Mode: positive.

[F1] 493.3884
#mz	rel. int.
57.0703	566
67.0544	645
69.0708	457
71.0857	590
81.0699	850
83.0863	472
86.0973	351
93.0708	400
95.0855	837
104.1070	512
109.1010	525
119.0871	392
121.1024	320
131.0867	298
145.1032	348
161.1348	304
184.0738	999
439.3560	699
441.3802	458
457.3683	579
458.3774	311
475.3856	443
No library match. No confident formula. Losses from the precursor: 2 H2O to 457.3683, 3 H2O to 439.3560. Low-mass fragments fit 95.0855 C7H11+, 81.0699 C6H9+, 71.0857 C5H11+, 67.0544 C5H7+, 57.0703 C4H9+. Retention 5.6 min.

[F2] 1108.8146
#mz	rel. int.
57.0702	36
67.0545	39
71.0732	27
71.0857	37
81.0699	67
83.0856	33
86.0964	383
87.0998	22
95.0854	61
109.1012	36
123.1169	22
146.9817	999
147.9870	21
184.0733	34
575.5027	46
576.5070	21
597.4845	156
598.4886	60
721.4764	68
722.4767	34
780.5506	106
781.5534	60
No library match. No confident formula. Low-mass fragments fit 95.0854 C7H11+, 86.0964 C5H12N+, 81.0699 C6H9+. Retention 5.5 min.

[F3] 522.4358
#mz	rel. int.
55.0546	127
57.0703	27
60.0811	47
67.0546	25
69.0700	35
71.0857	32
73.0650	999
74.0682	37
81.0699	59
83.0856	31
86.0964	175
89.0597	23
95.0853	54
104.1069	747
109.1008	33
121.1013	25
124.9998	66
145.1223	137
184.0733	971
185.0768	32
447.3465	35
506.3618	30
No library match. No confident formula. Low-mass fragments fit 104.1069 C5H14NO+, 95.0853 C7H11+, 86.0964 C5H12N+, 81.0699 C6H9+, 55.0546 C4H7+. Possible markers: 104.1069 (choline). Retention 5.6 min.

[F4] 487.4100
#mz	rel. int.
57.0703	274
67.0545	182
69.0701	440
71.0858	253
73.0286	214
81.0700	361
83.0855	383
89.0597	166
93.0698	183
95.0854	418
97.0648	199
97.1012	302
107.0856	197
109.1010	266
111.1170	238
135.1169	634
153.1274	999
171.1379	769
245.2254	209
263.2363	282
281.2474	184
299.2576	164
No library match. Tentative formulas, best first: C27H55N2O5+ 0.64. If right, neutral C27H51NO5, [M+NH4]+. Under C27H55N2O5+: fragment formulas: 171.1379 C10H19O2+, 153.1274 C10H17O+, 135.1169 C10H15+, 95.0854 C7H11+, 83.0855 C6H11+, 69.0701 C5H9+. Retention 5.5 min.

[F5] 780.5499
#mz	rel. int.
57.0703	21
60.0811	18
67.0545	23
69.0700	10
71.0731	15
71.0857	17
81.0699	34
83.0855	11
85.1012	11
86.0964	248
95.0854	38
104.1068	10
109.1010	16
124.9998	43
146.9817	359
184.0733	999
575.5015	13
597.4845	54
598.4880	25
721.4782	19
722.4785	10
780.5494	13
Probably PC 36:5, C44H78NO8P, as [M+H]+. Estimated probability 0.82. Retention 5.5 min.

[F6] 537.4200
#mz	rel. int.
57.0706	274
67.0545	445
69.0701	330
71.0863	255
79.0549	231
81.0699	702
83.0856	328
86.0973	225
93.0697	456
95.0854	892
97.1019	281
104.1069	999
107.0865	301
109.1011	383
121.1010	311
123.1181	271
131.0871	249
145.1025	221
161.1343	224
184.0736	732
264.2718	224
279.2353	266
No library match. No confident formula. Low-mass fragments fit 104.1069 C5H14NO+, 95.0854 C7H11+, 93.0697 C7H9+, 81.0699 C6H9+, 67.0545 C5H7+. Possible markers: 104.1069 (choline). Retention 5.5 min.

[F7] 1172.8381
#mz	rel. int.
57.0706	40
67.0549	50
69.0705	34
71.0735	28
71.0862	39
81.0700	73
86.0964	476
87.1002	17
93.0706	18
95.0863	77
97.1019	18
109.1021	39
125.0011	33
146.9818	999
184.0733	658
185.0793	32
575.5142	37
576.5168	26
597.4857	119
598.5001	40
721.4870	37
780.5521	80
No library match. No confident formula. Low-mass fragments fit 95.0863 C7H11+, 86.0964 C5H12N+, 81.0700 C6H9+, 67.0549 C5H7+. Retention 5.5 min.

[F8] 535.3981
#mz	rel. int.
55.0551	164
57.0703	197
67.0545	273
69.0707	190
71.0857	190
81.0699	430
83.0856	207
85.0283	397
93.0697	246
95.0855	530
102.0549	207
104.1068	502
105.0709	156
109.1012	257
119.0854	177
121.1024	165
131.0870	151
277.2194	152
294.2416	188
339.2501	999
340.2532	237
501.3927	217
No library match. No confident formula. Low-mass fragments fit 104.1068 C5H14NO+, 95.0855 C7H11+, 85.0283 C4H5O2+, 81.0699 C6H9+, 67.0545 C5H7+. Possible markers: 104.1068 (choline). Retention 5.6 min.

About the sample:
Source: Homo sapiens
MS platform: Q Exactive
Preparation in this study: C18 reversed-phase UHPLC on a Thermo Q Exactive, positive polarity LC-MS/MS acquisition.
Method: C18 RP-UHPLC, positive mode, Q Exactive
Material: blood plasma
Data set: ONR HumanStudy
Keywords: Sleep
